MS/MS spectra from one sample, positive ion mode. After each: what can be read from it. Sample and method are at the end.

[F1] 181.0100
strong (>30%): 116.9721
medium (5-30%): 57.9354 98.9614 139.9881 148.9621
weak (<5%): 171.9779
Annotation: Reads as inorganic or metal-containing ion. It comes off at 615 s.

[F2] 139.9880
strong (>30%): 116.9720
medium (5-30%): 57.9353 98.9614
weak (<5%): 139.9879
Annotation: Reads as inorganic or metal-containing ion. It comes off at 627 s.

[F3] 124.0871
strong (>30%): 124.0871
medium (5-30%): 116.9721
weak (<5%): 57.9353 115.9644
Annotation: Ion C6H10N3+, likely [M+H]+ of C6H9N3; structure open. It comes off at 645 s.

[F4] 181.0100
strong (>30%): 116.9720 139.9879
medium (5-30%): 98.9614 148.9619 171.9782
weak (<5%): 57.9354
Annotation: Reads as inorganic or metal-containing ion. It comes off at 645 s.

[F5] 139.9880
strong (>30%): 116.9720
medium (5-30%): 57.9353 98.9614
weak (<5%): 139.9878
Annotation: Reads as inorganic or metal-containing ion. It comes off at 657 s.

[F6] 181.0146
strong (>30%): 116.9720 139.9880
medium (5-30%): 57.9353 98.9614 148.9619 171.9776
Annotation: Reads as inorganic or metal-containing ion. It comes off at 675 s.

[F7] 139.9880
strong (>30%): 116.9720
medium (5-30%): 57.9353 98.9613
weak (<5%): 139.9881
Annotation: Reads as inorganic or metal-containing ion. It comes off at 687 s.

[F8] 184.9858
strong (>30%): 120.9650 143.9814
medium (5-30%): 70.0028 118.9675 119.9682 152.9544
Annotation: Reads as inorganic or metal-containing ion. It comes off at 701 s.

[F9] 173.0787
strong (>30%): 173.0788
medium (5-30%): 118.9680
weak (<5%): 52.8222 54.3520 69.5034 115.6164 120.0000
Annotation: Reads as inorganic or metal-containing ion. This scan alone may not settle the call. It comes off at 702 s.

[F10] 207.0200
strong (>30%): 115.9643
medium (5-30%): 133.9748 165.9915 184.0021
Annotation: Reads as inorganic or metal-containing ion. This scan alone may not settle the call. It comes off at 702 s.

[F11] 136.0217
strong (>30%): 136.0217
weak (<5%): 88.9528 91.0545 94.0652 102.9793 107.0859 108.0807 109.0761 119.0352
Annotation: Best ion formula, uncertain: C7H6NS+. This scan alone may not settle the call. It comes off at 703 s.

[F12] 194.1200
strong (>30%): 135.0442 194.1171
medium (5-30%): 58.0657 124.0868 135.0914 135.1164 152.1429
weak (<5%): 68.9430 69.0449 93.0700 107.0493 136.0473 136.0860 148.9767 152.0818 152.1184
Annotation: Best ion formula, uncertain: C11H16NO2+. It comes off at 705 s.
Annotated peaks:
- 58.0657 C3H8N+
- 135.0442 C8H7O2+
- 135.1164 C10H15+
- 194.1171 C11H16NO2+ precursor

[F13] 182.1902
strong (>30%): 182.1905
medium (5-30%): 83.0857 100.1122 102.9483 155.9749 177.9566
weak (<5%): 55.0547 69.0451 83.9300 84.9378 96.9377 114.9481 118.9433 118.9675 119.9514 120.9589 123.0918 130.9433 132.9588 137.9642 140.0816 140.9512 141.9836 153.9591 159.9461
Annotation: The ion is C12H24N+. It comes off at 706 s.

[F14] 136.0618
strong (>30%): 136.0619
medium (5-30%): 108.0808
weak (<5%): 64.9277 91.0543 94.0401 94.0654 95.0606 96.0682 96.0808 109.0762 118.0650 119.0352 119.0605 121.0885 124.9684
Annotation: The ion is C5H6N5+. It comes off at 706 s.

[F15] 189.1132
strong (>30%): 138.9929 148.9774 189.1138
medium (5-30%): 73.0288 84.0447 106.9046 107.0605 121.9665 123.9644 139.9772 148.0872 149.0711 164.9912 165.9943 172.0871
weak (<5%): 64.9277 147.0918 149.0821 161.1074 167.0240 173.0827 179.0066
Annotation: The ion is C10H13N4+. This scan alone may not settle the call. It comes off at 706 s.

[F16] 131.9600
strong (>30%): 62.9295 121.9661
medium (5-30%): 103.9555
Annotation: Reads as inorganic or metal-containing ion. It comes off at 707 s.

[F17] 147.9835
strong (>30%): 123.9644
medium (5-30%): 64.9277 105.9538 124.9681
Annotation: Reads as inorganic or metal-containing ion. It comes off at 707 s.

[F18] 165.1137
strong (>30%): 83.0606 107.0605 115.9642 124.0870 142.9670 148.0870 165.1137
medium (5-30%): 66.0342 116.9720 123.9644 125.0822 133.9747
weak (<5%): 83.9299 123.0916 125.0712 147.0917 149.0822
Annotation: Best ion formula, uncertain: C8H13N4+. It comes off at 707 s.
Annotated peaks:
- 66.0342 C4H4N+
- 83.0606 C4H7N2+
- 107.0605 C6H7N2+
- 123.0916 C7H11N2+
- 124.0870 C6H10N3+
- 125.0822 C5H9N4+
- 148.0870 C8H10N3+
- 149.0822 C7H9N4+
- 165.1137 C8H13N4+ precursor

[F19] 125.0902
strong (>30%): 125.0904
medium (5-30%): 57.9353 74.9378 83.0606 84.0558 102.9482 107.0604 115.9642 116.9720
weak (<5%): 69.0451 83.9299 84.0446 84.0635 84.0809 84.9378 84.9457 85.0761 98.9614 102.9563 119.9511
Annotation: Best ion formula, uncertain: C6H10N3+. The selected precursor is its M+1 isotope peak. It comes off at 707 s.

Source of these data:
Organism or sample type: Mus musculus
Instrument: Q Exactive
Preparation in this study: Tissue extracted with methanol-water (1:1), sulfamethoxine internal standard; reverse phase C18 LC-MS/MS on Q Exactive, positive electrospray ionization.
Extract: methanol-water (1:1)
Method: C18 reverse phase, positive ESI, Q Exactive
Sex: female
Material: vagina
Study: ABX 3D Mouse Plates 17-21
